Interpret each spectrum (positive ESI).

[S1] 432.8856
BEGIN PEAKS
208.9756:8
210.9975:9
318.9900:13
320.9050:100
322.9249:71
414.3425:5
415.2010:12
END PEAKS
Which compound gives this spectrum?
Likely inorganic or metal-containing ion. A better scan would help confirm this. tR 27.3 min.

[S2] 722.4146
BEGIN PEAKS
184.0731:6 "C10H11NNaO+"
191.1428:2 "C13H19O+"
213.1247:20 "C13H18NaO+"
532.2776:50 "C29H39N3NaO5+"
722.4131:100 "precursor"
END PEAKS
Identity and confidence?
Tentatively Antioxidant TH-1790, Cc1cc(C(C)(C)C)c(O)c(C)c1Cn1c(=O)n(Cc2c(C)cc(C(C)(C)C)c(O)c2C)c(=O)n(Cc2c(C)cc(C(C)(C)C)c(O)c2C)c1=O (C42H57N3O6, [M+Na]+). Likely class: Benzene and substituted derivatives. tR 27.3 min.
Candidates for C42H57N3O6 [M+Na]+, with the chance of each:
- Antioxidant TH-1790, Cc1cc(C(C)(C)C)c(O)c(C)c1Cn1c(=O)n(Cc2c(C)cc(C(C)(C)C)c(O)c2C)c(=O)n(Cc2c(C)cc(C(C)(C)C)c(O)c2C)c1=O (0.57)
- CCc1cc(Cn2c(=O)n(Cc3cc(CC)c(O)c(C(C)(C)C)c3)c(=O)n(Cc3cc(CC)c(O)c(C(C)(C)C)c3)c2=O)cc(C(C)(C)C)c1O (0.04)
- CC(C)c1cc(Cn2c(=O)n(Cc3cc(C(C)C)c(O)c(C(C)C)c3)c(=O)n(Cc3cc(C(C)C)c(O)c(C(C)C)c3)c2=O)cc(C(C)C)c1O (0.04)
- other (0.35)

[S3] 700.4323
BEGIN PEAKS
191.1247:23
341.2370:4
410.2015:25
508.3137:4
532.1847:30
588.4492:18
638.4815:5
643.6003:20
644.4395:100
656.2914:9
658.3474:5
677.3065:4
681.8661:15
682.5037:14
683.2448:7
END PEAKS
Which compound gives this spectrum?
Tentative composition C42H58N3O6+. Another ion of the same compound would help confirm this. tR 27.4 min.

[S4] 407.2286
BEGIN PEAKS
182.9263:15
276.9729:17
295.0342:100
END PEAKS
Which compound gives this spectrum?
The ion is C20H39O4S2+. A better scan would help confirm this. Some main peaks are unassigned, so the spectrum may be mixed. tR 27.5 min.

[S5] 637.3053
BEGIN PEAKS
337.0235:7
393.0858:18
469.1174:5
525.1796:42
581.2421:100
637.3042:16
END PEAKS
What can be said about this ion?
Neutral losses: C4H8 to 581.2421. Formula candidates: C27H50NaO15+ 0.57. If right, neutral C27H50O15, [M+Na]+. Under C27H50NaO15+: main product ions: 581.2421 C23H42NaO15+, 525.1796 C19H34NaO15+, 469.1174 C15H26NaO15+, 393.0858 C11H21O15+, 337.0235 C7H13O15+. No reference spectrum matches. tR 27.5 min.

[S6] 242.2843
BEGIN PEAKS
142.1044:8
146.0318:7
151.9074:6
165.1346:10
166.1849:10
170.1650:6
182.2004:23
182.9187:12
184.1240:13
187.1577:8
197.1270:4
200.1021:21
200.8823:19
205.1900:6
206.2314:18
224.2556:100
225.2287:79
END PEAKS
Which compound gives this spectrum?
The ion is C16H36N+. tR 27.5 min.

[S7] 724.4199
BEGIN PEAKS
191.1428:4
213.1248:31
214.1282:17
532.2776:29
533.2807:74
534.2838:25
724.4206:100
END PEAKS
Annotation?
Tentative composition C42H57N3NaO6+. The selected precursor is its M+2 isotope peak. tR 27.5 min.

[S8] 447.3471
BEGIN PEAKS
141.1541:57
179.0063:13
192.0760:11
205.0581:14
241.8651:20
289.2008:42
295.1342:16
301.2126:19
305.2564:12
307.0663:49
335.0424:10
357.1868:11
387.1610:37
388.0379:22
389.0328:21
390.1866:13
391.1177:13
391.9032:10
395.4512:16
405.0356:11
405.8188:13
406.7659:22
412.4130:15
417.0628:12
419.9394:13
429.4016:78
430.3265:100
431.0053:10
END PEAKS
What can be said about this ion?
Tentative composition C28H47O4+. A better scan would help confirm this. tR 27.6 min.

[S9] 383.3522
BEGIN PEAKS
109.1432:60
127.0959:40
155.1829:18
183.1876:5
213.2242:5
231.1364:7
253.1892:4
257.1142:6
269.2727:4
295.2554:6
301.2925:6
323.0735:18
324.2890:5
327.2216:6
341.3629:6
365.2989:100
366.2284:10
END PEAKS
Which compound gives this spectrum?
The ion is C24H47O3+. A better scan would help confirm this. Some main peaks are unassigned, so the spectrum may be mixed. tR 27.8 min.

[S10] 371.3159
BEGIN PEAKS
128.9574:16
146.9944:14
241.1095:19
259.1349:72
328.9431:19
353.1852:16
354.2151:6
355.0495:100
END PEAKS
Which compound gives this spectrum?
The ion is C22H43O4+. A better scan would help confirm this. Some main peaks are unassigned, so the spectrum may be mixed. tR 27.8 min.

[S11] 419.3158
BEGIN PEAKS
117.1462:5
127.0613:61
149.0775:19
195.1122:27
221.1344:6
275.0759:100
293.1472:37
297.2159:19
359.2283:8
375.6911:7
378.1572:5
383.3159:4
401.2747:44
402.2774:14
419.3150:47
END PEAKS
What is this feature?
Tentative composition C26H43O4+. A better scan would help confirm this. Some main peaks are unassigned, so the spectrum may be mixed. tR 28.0 min.

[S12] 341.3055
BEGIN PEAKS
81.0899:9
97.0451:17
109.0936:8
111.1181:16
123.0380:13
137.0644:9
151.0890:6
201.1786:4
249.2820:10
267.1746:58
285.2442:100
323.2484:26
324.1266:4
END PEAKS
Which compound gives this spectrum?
Tentative composition C21H41O3+. A better scan would help confirm this. tR 28.0 min.

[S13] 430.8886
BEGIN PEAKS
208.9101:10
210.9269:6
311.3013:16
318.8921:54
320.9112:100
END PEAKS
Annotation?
Likely inorganic or metal-containing ion. A better scan would help confirm this. tR 28.1 min.

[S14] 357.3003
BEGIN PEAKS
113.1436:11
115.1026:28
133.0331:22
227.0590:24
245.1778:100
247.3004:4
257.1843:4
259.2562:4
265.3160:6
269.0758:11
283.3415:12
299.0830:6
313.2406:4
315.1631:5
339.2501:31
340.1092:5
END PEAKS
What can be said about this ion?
The ion is C21H41O4+. A better scan would help confirm this. Some main peaks are unassigned, so the spectrum may be mixed. tR 28.1 min.

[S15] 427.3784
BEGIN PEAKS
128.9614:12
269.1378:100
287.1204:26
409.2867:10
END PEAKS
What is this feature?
The ion is C26H51O4+. A better scan would help confirm this. Some main peaks are unassigned, so the spectrum may be mixed. tR 28.2 min.

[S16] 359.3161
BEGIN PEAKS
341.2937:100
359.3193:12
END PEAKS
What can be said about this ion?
Tentative composition C21H43O4+. Another ion of the same compound would help confirm this. Some main peaks are unassigned, so the spectrum may be mixed. tR 28.3 min.

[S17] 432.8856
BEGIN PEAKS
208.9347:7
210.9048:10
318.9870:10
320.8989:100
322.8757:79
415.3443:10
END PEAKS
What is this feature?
Likely inorganic or metal-containing ion. A better scan would help confirm this. tR 28.3 min.

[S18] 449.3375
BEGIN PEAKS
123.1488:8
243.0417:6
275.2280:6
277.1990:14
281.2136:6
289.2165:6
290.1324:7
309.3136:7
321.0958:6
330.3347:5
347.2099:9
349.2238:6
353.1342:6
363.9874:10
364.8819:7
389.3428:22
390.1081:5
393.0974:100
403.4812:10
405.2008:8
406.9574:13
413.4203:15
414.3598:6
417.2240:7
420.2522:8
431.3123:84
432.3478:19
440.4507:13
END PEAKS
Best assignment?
Tentative composition C26H45N2O4+. A better scan would help confirm this. tR 28.4 min.

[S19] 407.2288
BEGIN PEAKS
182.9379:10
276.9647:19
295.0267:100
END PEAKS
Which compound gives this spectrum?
The ion is C20H39O4S2+. A better scan would help confirm this. Some main peaks are unassigned, so the spectrum may be mixed. tR 28.5 min.

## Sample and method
Sample origin: Homo sapiens
Instrument: LTQ Orbitrap Velos
Sample: strain: Calu-3; material: cultured lung cells, lipid extract; method: lipidomics LC-MS/MS, positive mode, C18 column, LTQ Orbitrap Velos; time: 48 h; extract: MPLEx chloroform/methanol, organic phase (lipids); treatment: mock infection
Dataset: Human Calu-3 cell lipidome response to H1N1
